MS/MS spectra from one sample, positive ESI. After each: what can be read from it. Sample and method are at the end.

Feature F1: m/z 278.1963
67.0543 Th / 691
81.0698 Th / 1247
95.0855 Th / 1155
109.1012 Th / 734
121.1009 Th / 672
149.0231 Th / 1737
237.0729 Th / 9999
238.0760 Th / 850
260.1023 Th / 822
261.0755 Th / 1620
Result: Small ions: 67.0543 C5H7+. It comes off at 1.2 min.

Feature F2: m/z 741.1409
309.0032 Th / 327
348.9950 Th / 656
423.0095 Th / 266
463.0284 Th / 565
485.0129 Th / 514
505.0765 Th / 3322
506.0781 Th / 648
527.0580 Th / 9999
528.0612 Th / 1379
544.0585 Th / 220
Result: Tentative formulas, best first: C36H30NaO16+ (score 0.66, explains 94%). Top candidate: [M+Na]+ of C36H30O16. Assuming C36H30NaO16+: assigned ions: 527.0580 C26H16NaO11+, 505.0765 C26H17O11+. It comes off at 1.0 min.

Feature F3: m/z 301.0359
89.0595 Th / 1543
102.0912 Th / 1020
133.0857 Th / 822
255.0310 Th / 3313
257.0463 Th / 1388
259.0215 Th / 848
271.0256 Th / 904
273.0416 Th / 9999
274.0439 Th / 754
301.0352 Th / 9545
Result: Mass differences fit CO to 273.0416, CO2 to 257.0463, CH2O2 to 255.0310. Small ions: 89.0595 C4H9O2+. It comes off at 1.5 min.

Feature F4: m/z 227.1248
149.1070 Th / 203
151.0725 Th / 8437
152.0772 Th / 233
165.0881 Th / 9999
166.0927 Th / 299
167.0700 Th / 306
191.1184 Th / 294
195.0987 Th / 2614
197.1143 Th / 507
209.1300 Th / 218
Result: Tentative formulas, best first: C10H20NaO4+ (score 0.08, explains 69%). Mass differences fit CH4O to 195.0987. It comes off at 1.4 min.

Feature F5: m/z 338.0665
158.0599 Th / 893 "C10H8NO+"
176.0705 Th / 713 "C10H10NO2+"
184.1694 Th / 3015
206.0365 Th / 691 "C11H9ClNO+"
219.0315 Th / 619 "C11H8ClN2O+"
255.0083 Th / 805 "C11H9Cl2N2O+ (CH9NO3 lost)"
273.0189 Th / 9999 "C11H11Cl2N2O2+ (CH7NO2 lost)"
274.0219 Th / 707
285.0188 Th / 7060 "C12H11Cl2N2O2+ (2 H2O + NH3 lost)"
303.0293 Th / 2773 "C12H13Cl2N2O3+ (H2O + NH3 lost)"
Result: C12H18Cl2N3O4+; most likely C12H14Cl2N2O4 as [M+NH4]+. No structure assigned. Likely class: Benzene and substituted derivatives. It comes off at 1.1 min.
Possible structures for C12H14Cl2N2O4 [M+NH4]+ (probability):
  0.18 NC(=O)c1ccc(C(O)C(CO)NC(=O)C(Cl)Cl)cc1
  0.12 O=CNc1ccc(C(O)C(CO)NC(=O)C(Cl)Cl)cc1 (in silico)
  0.70 not listed

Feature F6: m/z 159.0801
67.0543 Th / 691 "C5H7+ (C6H4O lost)"
71.0491 Th / 603 "C4H7O+ (C7H4 lost)"
83.0490 Th / 947 "C5H7O+ (C6H4 lost)"
99.0439 Th / 824
111.0439 Th / 2968
113.0595 Th / 1343
123.0439 Th / 669
141.0544 Th / 900
144.0567 Th / 6113 "C10H8O+•"
159.0801 Th / 9999 "precursor"
Result: C11H11O+; most likely C11H10O as [M+H]+. No structure assigned. It comes off at 1.2 min.
Possible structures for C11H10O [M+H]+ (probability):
  0.08 2-methoxynaphthalene, COc1ccc2ccccc2c1
  0.07 1-methoxynaphthalene, COc1cccc2ccccc12
  0.85 not listed

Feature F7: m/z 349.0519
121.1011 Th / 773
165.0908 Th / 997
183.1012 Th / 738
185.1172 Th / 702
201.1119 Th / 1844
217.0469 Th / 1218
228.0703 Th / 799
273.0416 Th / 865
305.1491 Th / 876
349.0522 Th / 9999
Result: Tentative formulas, best first: C12H17N2O6S2+ (score 0.50, explains 80%). Top candidate: [M+H]+ of C12H16N2O6S2. Assuming C12H17N2O6S2+: assigned ions: 273.0416 C11H13O6S+, 217.0469 C8H13N2OS2+, 201.1119 C10H17O4+, 185.1172 C10H17O3+, 183.1012 C10H15O3+, 165.0908 C10H13O2+. It comes off at 1.3 min.

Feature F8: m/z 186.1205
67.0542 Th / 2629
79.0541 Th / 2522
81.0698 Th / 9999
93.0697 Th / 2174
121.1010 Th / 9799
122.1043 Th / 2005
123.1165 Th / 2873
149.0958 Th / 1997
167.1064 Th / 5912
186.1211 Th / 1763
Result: C10H17O3+; most likely C10H16O3 as [M+H]+. No structure assigned. The selected precursor is its M+1 isotope peak. It comes off at 1.4 min.

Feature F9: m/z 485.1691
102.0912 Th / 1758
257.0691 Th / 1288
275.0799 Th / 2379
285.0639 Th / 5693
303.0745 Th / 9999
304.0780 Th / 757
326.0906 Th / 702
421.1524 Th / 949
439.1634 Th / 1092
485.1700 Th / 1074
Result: Tentative formulas, best first: C20H29N4O8S+ (score 0.28, explains 100%). Mass differences fit CH2O2 to 439.1634. Small ions: 102.0912 C5H12NO+. It comes off at 1.2 min.

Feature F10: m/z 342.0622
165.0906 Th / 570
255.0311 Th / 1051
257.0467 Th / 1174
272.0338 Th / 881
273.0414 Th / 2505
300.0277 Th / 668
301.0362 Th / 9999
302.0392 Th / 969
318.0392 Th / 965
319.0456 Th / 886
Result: Reads as iron adduct ion (FeC13H20NO6+). It comes off at 1.4 min.

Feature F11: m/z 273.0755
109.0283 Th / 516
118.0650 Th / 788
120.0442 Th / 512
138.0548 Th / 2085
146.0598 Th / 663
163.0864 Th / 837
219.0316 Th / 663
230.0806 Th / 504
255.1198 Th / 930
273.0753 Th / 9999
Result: Tentative composition C15H13O5+. A better scan would help confirm this. It comes off at 1.2 min.

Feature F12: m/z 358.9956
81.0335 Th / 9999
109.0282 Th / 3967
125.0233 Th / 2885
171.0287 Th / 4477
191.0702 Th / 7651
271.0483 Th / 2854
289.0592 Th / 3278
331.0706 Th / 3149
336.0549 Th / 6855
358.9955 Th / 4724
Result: Small ions: 125.0233 C6H5O3+, 109.0282 C6H5O2+, 81.0335 C5H5O+. It comes off at 1.1 min.

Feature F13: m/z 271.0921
131.0729 Th / 1148 "C9H9N+•"
165.0656 Th / 9999 "C8H9N2O2+"
177.0656 Th / 870 "C9H9N2O2+ (C2H6O4 lost)"
189.0782 Th / 1970
191.0699 Th / 873
195.0768 Th / 765 "C9H11N2O3+ (C2H4O3 lost)"
218.0686 Th / 541
223.0710 Th / 4770 "C10H11N2O4+ (CH4O2 lost)"
239.0524 Th / 533
253.0822 Th / 2981 "C11H13N2O5+ (H2O lost)"
Result: [M+H]+ of C11H14N2O6; best candidate, uncertain: O=C(CO)NC(CO)C(O)c1ccc([N+](=O)[O-])cc1. Likely class: Benzene and substituted derivatives. It comes off at 1.1 min.
Possible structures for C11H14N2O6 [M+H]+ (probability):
  0.67 O=C(CO)NC(CO)C(O)c1ccc([N+](=O)[O-])cc1
  0.33 not listed

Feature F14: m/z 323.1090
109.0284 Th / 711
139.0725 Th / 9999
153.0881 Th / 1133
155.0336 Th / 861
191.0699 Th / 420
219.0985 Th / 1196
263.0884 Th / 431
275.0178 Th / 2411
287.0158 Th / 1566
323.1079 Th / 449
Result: Tentative formulas, best first: C14H20NaO7+ (score 0.13, explains 64%). Small ions: 155.0336 C7H7O4+, 109.0284 C6H5O2+. It comes off at 1.1 min.

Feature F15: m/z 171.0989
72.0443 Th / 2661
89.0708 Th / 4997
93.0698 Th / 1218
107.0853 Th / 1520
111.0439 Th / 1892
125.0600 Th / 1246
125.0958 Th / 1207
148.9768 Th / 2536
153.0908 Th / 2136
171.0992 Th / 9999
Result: Small ions: 125.0600 C7H9O2+, 111.0439 C6H7O2+. It comes off at 1.5 min.

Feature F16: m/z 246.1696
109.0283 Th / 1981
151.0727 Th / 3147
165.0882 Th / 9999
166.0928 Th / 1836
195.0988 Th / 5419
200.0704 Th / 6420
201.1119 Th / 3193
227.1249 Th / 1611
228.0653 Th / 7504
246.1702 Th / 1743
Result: Tentative composition C12H24NO4+. Much of the strong signal is not assigned to this ion. It comes off at 1.2 min.

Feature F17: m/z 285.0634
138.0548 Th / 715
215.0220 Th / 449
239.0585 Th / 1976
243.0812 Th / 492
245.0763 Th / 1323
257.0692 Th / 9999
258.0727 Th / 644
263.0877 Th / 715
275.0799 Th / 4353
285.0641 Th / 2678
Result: Mass differences fit CO to 257.0692, CH2O2 to 239.0585. Small ions: 138.0548 C7H8NO2+. It comes off at 1.6 min.

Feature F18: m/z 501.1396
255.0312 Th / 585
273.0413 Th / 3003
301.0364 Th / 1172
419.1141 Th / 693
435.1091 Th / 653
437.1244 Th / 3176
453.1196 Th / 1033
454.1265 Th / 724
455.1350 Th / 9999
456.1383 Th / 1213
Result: Mass differences fit CH2O2 to 455.1350, CH2O2 + H2O to 437.1244. It comes off at 1.4 min.

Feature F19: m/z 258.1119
105.0698 Th / 9682 "C8H9+"
106.0732 Th / 404
109.0283 Th / 450 "C6H5O2+"
163.0725 Th / 2629
195.0987 Th / 3903
213.0912 Th / 450 "C14H13O2+ (CH3NO lost)"
227.1245 Th / 469
231.0646 Th / 819
241.0865 Th / 462 "C15H13O3+ (NH3 lost)"
258.1119 Th / 9999 "precursor"
Result: Tentative composition C15H16NO3+. This spectrum alone may not be enough to confirm it. It comes off at 1.0 min.

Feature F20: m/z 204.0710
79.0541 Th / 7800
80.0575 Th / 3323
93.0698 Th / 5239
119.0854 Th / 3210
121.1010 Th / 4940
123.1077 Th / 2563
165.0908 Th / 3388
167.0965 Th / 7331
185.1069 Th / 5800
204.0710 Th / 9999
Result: Tentative composition C10H12NaO3+. The selected precursor is its M+1 isotope peak. It comes off at 1.2 min.

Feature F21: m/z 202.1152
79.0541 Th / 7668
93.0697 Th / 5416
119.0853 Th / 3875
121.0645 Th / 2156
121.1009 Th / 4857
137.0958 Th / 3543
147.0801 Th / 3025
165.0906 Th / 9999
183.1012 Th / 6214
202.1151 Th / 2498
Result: C10H17O4+; most likely C10H16O4 as [M+H]+. No structure assigned. The selected precursor is its M+1 isotope peak. It comes off at 1.3 min.

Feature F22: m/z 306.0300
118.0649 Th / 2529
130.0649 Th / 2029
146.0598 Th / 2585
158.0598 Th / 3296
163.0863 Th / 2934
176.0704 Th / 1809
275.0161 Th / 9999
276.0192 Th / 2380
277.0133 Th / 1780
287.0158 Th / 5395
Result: Unassigned. It comes off at 1.2 min.

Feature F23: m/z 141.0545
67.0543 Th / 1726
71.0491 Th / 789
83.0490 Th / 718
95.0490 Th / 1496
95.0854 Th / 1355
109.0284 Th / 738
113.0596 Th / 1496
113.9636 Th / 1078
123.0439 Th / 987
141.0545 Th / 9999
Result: Mass differences fit H2O to 123.0439, CO to 113.0596, CH2O2 to 95.0490, C2H2O3 to 67.0543. Small ions: 123.0439 C7H7O2+, 113.0596 C6H9O2+, 109.0284 C6H5O2+, 95.0490 C6H7O+, 83.0490 C5H7O+, 71.0491 C4H7O+, 67.0543 C5H7+. It comes off at 1.4 min.

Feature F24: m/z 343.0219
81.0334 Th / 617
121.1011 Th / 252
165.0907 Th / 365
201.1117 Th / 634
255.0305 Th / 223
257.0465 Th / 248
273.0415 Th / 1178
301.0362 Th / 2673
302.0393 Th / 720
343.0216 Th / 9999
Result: Tentative composition C12H14Cl2N2NaO4+. This ion alone may not settle the call. It comes off at 1.3 min.

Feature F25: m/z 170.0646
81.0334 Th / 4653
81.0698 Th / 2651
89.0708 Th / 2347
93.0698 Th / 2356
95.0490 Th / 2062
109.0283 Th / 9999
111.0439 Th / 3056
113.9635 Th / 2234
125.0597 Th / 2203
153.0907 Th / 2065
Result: Small ions: 95.0490 C6H7O+, 93.0698 C7H9+, 81.0698 C6H9+, 81.0334 C5H5O+. It comes off at 1.3 min.

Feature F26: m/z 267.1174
69.0700 Th / 360
136.0617 Th / 649 "C5H6N5+"
175.0700 Th / 613
205.0806 Th / 9999 "C6H10N6NaO+ (C2H6O2 lost)"
206.0837 Th / 335
225.0990 Th / 911
227.0750 Th / 467
236.0811 Th / 275
237.1068 Th / 2336 "C7H14N6NaO2+ (CH2O lost)"
267.1188 Th / 1232 "precursor"
Result: C8H16N6NaO3+; most likely C8H16N6O3 as [M+Na]+. No structure assigned. A better scan would help confirm this. It comes off at 1.2 min.
Possible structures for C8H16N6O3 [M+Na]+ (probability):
  0.34 COCN(COC)c1nc(N)nc(NCO)n1
  0.07 COCNc1nc(NCO)nc(NCOC)n1
  0.04 COCNc1nc(N)nc(N(CO)COC)n1
  0.55 not listed

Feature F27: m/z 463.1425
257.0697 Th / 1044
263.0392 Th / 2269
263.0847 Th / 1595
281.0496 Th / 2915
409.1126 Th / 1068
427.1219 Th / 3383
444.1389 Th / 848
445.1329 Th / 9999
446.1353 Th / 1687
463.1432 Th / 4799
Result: Mass differences fit H2O to 445.1329, 2 H2O to 427.1219. It comes off at 1.5 min.

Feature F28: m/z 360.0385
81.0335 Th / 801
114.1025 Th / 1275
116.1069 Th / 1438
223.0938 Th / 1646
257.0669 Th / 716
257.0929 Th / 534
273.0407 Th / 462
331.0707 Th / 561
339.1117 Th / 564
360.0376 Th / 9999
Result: Small ions: 116.1069 C6H14NO+, 114.1025 C5H12N3+, 81.0335 C5H5O+. It comes off at 1.5 min.

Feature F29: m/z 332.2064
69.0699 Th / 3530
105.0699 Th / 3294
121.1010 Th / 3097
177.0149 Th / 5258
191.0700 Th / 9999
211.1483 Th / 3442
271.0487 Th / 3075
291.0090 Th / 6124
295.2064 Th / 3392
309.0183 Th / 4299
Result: Ion formula C16H30NO6+; adduct and structure open. A better scan would help confirm this. It comes off at 1.1 min.

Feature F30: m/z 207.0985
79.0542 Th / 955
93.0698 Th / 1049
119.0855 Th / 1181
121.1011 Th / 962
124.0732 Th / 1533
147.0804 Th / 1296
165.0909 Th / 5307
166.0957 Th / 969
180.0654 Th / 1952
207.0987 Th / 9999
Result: Small ions: 93.0698 C7H9+, 79.0542 C6H7+. It comes off at 1.3 min.

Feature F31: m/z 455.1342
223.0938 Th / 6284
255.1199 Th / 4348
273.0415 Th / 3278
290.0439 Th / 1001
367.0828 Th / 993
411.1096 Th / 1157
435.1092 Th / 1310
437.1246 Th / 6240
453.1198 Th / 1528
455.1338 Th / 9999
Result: Mass differences fit H2O to 437.1246. It comes off at 1.3 min.

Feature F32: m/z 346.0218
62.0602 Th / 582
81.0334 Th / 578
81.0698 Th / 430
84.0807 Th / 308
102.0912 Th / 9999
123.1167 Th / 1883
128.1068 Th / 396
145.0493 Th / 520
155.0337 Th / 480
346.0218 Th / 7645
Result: Tentative formulas, best first: C12H12NO9S+ (score 0.37, explains 75%). Small ions: 145.0493 C6H9O4+, 123.1167 C9H15+, 102.0912 C5H12NO+, 81.0334 C5H5O+, 62.0602 C2H8NO+. It comes off at 1.1 min.

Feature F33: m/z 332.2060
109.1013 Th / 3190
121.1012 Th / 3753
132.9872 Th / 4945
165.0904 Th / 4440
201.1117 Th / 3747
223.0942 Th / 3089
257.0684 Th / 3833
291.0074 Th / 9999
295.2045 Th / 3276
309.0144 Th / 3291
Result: Tentative composition C16H30NO6+. A better scan would help confirm this. It comes off at 1.5 min.

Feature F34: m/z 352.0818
123.0805 Th / 1015 "C8H11O+"
223.0938 Th / 1936
257.0242 Th / 1523 "C11H11Cl2N2O+ (C2H9NO3 lost)"
287.0344 Th / 8778 "C12H13Cl2N2O2+ (CH7NO2 lost)"
288.0382 Th / 965
289.0349 Th / 1000
299.0342 Th / 9999 "C13H13Cl2N2O2+ (2 H2O + NH3 lost)"
300.0375 Th / 937
307.0458 Th / 4428
317.0445 Th / 1792 "C13H15Cl2N2O3+ (H2O + NH3 lost)"
Result: [M+NH4]+ of C13H16Cl2N2O4; best candidate, uncertain: CC(=O)Nc1ccc(C(O)C(CO)NC(=O)C(Cl)Cl)cc1. Likely class: Benzene and substituted derivatives. It comes off at 1.6 min.
Possible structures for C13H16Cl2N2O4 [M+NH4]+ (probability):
  0.63 CC(=O)Nc1ccc(C(O)C(CO)NC(=O)C(Cl)Cl)cc1
  0.03 CC(=O)Nc1cccc(C(O)C(CO)NC(=O)C(Cl)Cl)c1 (in silico)
  0.34 not listed

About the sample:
Sample origin: Alternaria
MS platform: Q Exactive
Sample: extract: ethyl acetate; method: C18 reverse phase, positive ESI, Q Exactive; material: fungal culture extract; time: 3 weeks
Dataset: Chemical and Genetic Fungal Diversity
Tags: LCMS, ALTERNARIA
Repository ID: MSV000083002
